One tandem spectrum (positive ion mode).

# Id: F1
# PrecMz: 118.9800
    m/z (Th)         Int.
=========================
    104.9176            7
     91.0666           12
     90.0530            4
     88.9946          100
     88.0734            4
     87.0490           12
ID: Reads as inorganic or metal-containing ion. A better scan would help confirm this. (p = 0.78). tR 14.0 min.

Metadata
Acquired on: LTQ Orbitrap Velos (Thermo Scientific)
Run type: pooled QC
Dataset: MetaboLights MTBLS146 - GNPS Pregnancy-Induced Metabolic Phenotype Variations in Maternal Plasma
Tags: Homo sapiens
